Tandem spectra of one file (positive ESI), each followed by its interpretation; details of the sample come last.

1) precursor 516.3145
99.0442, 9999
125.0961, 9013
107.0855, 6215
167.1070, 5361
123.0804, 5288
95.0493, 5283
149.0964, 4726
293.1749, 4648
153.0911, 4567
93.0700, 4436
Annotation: Tentative composition C26H46NO9+. (p = 0.51). Observed at 3.4 min.
Peak formulas, by exact mass: 93.0700 = C7H9+; 95.0493 = C6H7O+; 99.0442 = C5H7O2+; 107.0855 = C8H11+; 123.0804 = C8H11O+; 125.0961 = C8H13O+; 149.0964 = C10H13O+; 153.0911 = C9H13O2+; 167.1070 = C10H15O2+; 293.1749 = C17H25O4+
Ranked candidates for C26H42O9 [M+NH4]+: Pseudomonic acid D, CC(=CC(=O)OCCCCC=CCCC(=O)O)CC1OCC(CC2OC2C(C)C(C)O)C(O)C1O: 43%; not listed: 57%

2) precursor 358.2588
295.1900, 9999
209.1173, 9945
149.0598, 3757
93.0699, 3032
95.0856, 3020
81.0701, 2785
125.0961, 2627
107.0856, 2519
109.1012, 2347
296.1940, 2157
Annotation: Tentative composition C19H36NO5+. (p = 0.71). Observed at 3.4 min.
Peak formulas, by exact mass: 81.0701 = C6H9+; 93.0699 = C7H9+; 95.0856 = C7H11+; 107.0856 = C8H11+; 109.1012 = C8H13+; 125.0961 = C8H13O+; 149.0598 = C9H9O2+; 295.1900 = C17H27O4+

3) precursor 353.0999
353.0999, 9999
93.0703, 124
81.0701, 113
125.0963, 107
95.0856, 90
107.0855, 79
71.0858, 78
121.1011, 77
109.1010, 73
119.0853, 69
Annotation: Tentative composition C18H18NaO6+. (p = 0.56). Observed at 3.3 min.
Peak formulas, by exact mass: 71.0858 = C5H11+; 81.0701 = C6H9+; 93.0703 = C7H9+; 95.0856 = C7H11+; 107.0855 = C8H11+; 109.1010 = C8H13+; 119.0853 = C9H11+; 121.1011 = C9H13+; 125.0963 = C8H13O+; 353.0999 = precursor

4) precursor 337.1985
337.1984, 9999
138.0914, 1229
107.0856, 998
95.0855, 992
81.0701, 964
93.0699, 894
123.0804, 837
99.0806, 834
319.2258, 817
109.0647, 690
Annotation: Tentative composition C19H29O5+. This scan alone may not settle the call. (p = 0.69). Observed at 3.4 min.
Peak formulas, by exact mass: 81.0701 = C6H9+; 93.0699 = C7H9+; 95.0855 = C7H11+; 99.0806 = C6H11O+; 107.0856 = C8H11+; 109.0647 = C7H9O+; 123.0804 = C8H11O+; 337.1984 = precursor

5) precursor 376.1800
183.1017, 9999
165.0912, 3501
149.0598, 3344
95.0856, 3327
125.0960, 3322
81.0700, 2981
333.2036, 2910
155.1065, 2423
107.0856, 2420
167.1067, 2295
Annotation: Small ions: 107.0856 C8H11+, 95.0856 C7H11+, 81.0700 C6H9+. Formula: undetermined. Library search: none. Observed at 3.3 min.

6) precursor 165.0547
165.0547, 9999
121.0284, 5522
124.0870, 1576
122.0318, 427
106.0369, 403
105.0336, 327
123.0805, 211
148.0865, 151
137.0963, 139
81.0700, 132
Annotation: Tentative composition C9H9O3+. (p = 0.67). Observed at 3.3 min.
Peak formulas, by exact mass: 105.0336 = C7H5O+; 121.0284 = C7H5O2+; 165.0547 = precursor

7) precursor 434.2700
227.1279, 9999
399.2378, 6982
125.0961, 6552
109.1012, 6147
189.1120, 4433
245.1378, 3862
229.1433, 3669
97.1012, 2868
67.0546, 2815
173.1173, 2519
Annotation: Small ions: 109.1012 C8H13+, 97.1012 C7H13+, 67.0546 C5H7+. Formula: undetermined. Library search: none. Observed at 3.3 min.

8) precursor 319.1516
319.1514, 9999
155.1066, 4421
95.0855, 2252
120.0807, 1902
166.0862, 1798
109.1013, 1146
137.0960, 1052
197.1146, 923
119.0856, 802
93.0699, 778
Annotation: Small ions: 120.0807 C8H10N+, 119.0856 C9H11+, 109.1013 C8H13+, 95.0855 C7H11+, 93.0699 C7H9+. Commonly read as 120.0807 (phenylalanine immonium), though other structures fit. Formula: undetermined. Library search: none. Observed at 3.3 min.

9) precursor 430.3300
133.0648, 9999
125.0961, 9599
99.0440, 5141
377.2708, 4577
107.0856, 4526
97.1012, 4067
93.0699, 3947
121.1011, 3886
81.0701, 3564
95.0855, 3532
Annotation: Candidate ion formulas, none certain: C27H44NO3+, score 0.63. The first would be C27H43NO3 as [M+H]+. Under C27H44NO3+: peaks explained: 133.0648 C9H9O+, 125.0961 C8H13O+, 121.1011 C9H13+, 107.0856 C8H11+, 99.0440 C5H7O2+, 97.1012 C7H13+, 95.0855 C7H11+, 93.0699 C7H9+, 81.0701 C6H9+. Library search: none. Observed at 3.2 min.

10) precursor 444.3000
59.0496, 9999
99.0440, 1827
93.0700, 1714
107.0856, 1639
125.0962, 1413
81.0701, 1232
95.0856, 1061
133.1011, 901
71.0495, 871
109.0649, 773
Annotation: Small ions: 133.1011 C10H13+, 107.0856 C8H11+, 95.0856 C7H11+, 93.0700 C7H9+, 81.0701 C6H9+, 59.0496 C3H7O+. Candidate ion formulas, none certain: C29H38N3O+, score 0.28. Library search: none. Observed at 3.4 min.

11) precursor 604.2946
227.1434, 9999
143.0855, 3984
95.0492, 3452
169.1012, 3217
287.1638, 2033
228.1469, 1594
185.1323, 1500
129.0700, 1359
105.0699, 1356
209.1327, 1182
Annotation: C28H46NO13+; most likely C28H42O13 as [M+NH4]+. No structure assigned. This scan alone may not settle the call. (p = 0.91). Observed at 3.3 min.
Peak formulas, by exact mass: 95.0492 = C6H7O+; 105.0699 = C8H9+; 129.0700 = C10H9+; 143.0855 = C11H11+; 169.1012 = C13H13+; 185.1323 = C14H17+; 209.1327 = C16H17+; 227.1434 = C16H19O+; 287.1638 = C18H23O3+

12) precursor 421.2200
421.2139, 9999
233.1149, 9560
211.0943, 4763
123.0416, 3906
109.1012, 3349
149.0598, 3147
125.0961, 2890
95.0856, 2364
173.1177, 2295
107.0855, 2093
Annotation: Small ions: 109.1012 C8H13+, 107.0855 C8H11+, 95.0856 C7H11+. Candidate ion formulas, none certain: C21H34NaO7+, score 0.14. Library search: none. Observed at 3.3 min.

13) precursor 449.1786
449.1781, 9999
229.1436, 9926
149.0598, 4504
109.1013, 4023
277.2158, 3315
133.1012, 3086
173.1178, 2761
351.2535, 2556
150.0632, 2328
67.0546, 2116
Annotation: Tentative composition C21H30NaO9+. (p = 0.63). Observed at 3.3 min.
Peak formulas, by exact mass: 67.0546 = C5H7+; 109.1013 = C8H13+; 133.1012 = C10H13+; 149.0598 = C9H9O2+; 173.1178 = C9H17O3+; 229.1436 = C12H21O4+; 449.1781 = precursor

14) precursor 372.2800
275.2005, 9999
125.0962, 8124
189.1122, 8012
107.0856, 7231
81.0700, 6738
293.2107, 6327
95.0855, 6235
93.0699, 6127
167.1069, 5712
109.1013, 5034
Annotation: Small ions: 109.1013 C8H13+, 107.0856 C8H11+, 95.0855 C7H11+, 93.0699 C7H9+, 81.0700 C6H9+. Formula: undetermined. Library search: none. Observed at 3.4 min.

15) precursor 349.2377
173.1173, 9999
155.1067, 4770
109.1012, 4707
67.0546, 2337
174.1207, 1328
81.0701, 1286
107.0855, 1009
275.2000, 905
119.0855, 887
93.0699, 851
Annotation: Ion formula C21H33O4+; adduct and structure open. This scan alone may not settle the call. (p = 0.96). Observed at 3.3 min.
Peak formulas, by exact mass: 67.0546 = C5H7+; 81.0701 = C6H9+; 93.0699 = C7H9+; 107.0855 = C8H11+; 109.1012 = C8H13+; 119.0855 = C9H11+; 155.1067 = C9H15O2+; 173.1173 = C9H17O3+; 275.2000 = C18H27O2+

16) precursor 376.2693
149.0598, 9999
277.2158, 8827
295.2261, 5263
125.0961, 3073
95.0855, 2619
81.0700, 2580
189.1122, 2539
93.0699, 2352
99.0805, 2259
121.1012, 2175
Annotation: C19H38NO6+; most likely C19H34O6 as [M+NH4]+. No structure assigned. (p = 0.73). Observed at 3.2 min.
Peak formulas, by exact mass: 81.0700 = C6H9+; 93.0699 = C7H9+; 95.0855 = C7H11+; 99.0805 = C6H11O+; 121.1012 = C9H13+; 125.0961 = C8H13O+; 149.0598 = C9H9O2+; 189.1122 = C9H17O4+; 277.2158 = C18H29O2+; 295.2261 = C18H31O3+

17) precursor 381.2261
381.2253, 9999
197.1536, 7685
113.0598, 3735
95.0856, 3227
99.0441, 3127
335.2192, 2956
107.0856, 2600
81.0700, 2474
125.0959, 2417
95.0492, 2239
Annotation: A weak lead: MG 18:5;O2, C21H32O6, [M+H]+. This scan alone may not settle the call. (p = 0.71). Observed at 3.3 min.
Peak formulas, by exact mass: 81.0700 = C6H9+; 95.0492 = C6H7O+; 95.0856 = C7H11+; 99.0441 = C5H7O2+; 107.0856 = C8H11+; 113.0598 = C6H9O2+; 125.0959 = C8H13O+; 197.1536 = C12H21O2+; 381.2253 = precursor

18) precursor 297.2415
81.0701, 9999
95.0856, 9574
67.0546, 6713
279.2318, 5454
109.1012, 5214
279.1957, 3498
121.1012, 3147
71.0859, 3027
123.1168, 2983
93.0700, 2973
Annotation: A weak lead: FA 18:1;O2, C18H34O4, [M+H-H2O]+. (p = 0.54). Observed at 3.4 min.
Peak formulas, by exact mass: 67.0546 = C5H7+; 71.0859 = C5H11+; 81.0701 = C6H9+; 93.0700 = C7H9+; 95.0856 = C7H11+; 109.1012 = C8H13+; 121.1012 = C9H13+; 123.1168 = C9H15+; 279.2318 = C18H31O2+

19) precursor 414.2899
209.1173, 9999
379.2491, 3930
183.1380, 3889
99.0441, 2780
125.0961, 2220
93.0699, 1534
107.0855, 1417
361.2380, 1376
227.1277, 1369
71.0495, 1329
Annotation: Small ions: 107.0855 C8H11+, 93.0699 C7H9+. Formula: undetermined. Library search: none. Observed at 3.4 min.

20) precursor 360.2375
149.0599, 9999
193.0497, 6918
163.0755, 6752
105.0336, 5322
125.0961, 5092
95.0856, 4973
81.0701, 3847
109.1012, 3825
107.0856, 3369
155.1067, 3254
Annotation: C18H34NO6+; most likely C18H30O6 as [M+NH4]+. No structure assigned. (p = 0.81). Observed at 3.3 min.
Peak formulas, by exact mass: 81.0701 = C6H9+; 95.0856 = C7H11+; 105.0336 = C7H5O+; 107.0856 = C8H11+; 109.1012 = C8H13+; 125.0961 = C8H13O+; 149.0599 = C9H9O2+; 155.1067 = C9H15O2+; 163.0755 = C10H11O2+; 193.0497 = C10H9O4+

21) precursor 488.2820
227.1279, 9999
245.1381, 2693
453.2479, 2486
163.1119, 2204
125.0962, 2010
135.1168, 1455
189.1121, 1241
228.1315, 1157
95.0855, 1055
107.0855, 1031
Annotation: Small ions: 135.1168 C10H15+, 107.0855 C8H11+, 95.0855 C7H11+. Formula: undetermined. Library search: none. Observed at 3.4 min.

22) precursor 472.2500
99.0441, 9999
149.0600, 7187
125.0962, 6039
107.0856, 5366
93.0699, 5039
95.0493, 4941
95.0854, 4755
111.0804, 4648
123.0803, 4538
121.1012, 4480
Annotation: Tentative composition C21H39NNaO9+. This ion alone may not settle the call. (p = 0.66). Observed at 3.2 min.
Peak formulas, by exact mass: 93.0699 = C7H9+; 95.0493 = C6H7O+; 95.0854 = C7H11+; 99.0441 = C5H7O2+; 107.0856 = C8H11+; 111.0804 = C7H11O+; 121.1012 = C9H13+; 123.0803 = C8H11O+; 125.0962 = C8H13O+; 149.0600 = C9H9O2+

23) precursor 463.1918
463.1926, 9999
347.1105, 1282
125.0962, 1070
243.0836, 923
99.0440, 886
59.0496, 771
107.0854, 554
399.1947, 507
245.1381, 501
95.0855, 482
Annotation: Tentative composition C22H32NaO9+. This scan alone may not settle the call. (p = 0.86). Observed at 3.4 min.
Peak formulas, by exact mass: 59.0496 = C3H7O+; 95.0855 = C7H11+; 99.0440 = C5H7O2+; 107.0854 = C8H11+; 125.0962 = C8H13O+; 243.0836 = C9H16NaO6+; 245.1381 = C12H21O5+; 347.1105 = C16H20NaO7+; 463.1926 = precursor

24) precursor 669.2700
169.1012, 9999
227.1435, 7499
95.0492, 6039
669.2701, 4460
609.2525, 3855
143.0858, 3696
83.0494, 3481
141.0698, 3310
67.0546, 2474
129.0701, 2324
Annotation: C30H46NaO15+; most likely C30H46O15 as [M+Na]+. No structure assigned. This ion alone may not settle the call. (p = 0.81). Observed at 3.4 min.
Peak formulas, by exact mass: 67.0546 = C5H7+; 83.0494 = C5H7O+; 95.0492 = C6H7O+; 129.0701 = C10H9+; 141.0698 = C11H9+; 143.0858 = C11H11+; 169.1012 = C13H13+; 227.1435 = C16H19O+; 609.2525 = C28H42NaO13+; 669.2701 = precursor

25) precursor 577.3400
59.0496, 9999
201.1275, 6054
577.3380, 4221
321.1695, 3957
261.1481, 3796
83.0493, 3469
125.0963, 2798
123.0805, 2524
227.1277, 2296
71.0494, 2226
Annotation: Tentative composition C32H49O9+. This scan alone may not settle the call. (p = 0.82). Observed at 3.4 min.
Peak formulas, by exact mass: 59.0496 = C3H7O+; 71.0494 = C4H7O+; 83.0493 = C5H7O+; 123.0805 = C8H11O+; 125.0963 = C8H13O+; 201.1275 = C14H17O+; 227.1277 = C12H19O4+; 261.1481 = C16H21O3+; 321.1695 = C18H25O5+; 577.3380 = precursor

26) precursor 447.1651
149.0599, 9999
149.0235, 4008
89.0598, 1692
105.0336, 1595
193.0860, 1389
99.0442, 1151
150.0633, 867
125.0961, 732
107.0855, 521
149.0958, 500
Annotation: Tentative composition C23H27O9+. (p = 0.60). Observed at 3.3 min.
Peak formulas, by exact mass: 89.0598 = C4H9O2+; 99.0442 = C5H7O2+; 105.0336 = C7H5O+; 107.0855 = C8H11+; 125.0961 = C8H13O+; 149.0235 = C8H5O3+; 149.0599 = C9H9O2+; 149.0958 = C10H13O+; 193.0860 = C11H13O3+

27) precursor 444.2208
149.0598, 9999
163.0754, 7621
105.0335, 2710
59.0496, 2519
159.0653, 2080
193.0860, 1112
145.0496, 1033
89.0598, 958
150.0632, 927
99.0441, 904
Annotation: C21H34NO9+; most likely C21H30O9 as [M+NH4]+. No structure assigned. (p = 0.85). Observed at 3.3 min.
Peak formulas, by exact mass: 59.0496 = C3H7O+; 89.0598 = C4H9O2+; 99.0441 = C5H7O2+; 105.0335 = C7H5O+; 145.0496 = C6H9O4+; 149.0598 = C9H9O2+; 159.0653 = C7H11O4+; 163.0754 = C10H11O2+; 193.0860 = C11H13O3+

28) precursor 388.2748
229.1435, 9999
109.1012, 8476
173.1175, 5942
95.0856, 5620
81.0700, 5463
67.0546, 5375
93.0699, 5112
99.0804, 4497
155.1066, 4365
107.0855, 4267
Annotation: Small ions: 109.1012 C8H13+, 107.0855 C8H11+, 95.0856 C7H11+, 93.0699 C7H9+, 81.0700 C6H9+, 67.0546 C5H7+. Formula: undetermined. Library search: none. Observed at 3.4 min.

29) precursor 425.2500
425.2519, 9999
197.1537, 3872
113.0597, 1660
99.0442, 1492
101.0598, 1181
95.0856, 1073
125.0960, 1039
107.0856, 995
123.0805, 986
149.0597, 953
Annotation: Tentative composition C23H37O7+. This scan alone may not settle the call. (p = 0.66). Observed at 3.3 min.
Peak formulas, by exact mass: 95.0856 = C7H11+; 99.0442 = C5H7O2+; 101.0598 = C5H9O2+; 107.0856 = C8H11+; 113.0597 = C6H9O2+; 123.0805 = C8H11O+; 125.0960 = C8H13O+; 149.0597 = C9H9O2+; 197.1537 = C12H21O2+; 425.2519 = precursor

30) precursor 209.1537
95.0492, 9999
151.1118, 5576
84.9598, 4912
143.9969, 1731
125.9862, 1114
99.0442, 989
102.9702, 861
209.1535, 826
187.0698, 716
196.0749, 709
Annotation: C13H21O2+; most likely C13H20O2 as [M+H]+. No structure assigned. (p = 0.82). Observed at 3.3 min.
Peak formulas, by exact mass: 95.0492 = C6H7O+; 99.0442 = C5H7O2+; 151.1118 = C10H15O+; 209.1535 = precursor

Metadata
Organism: Homo sapiens
Acquired on: Q Exactive
Study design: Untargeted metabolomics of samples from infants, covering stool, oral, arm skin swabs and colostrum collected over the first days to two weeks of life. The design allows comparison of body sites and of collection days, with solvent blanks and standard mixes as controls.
Extract: ethanol-water (9:1)
Method: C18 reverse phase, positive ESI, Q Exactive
Material: arm skin swab
Time: day 6
Keywords: SEED, untargeted metabolomics, fecal
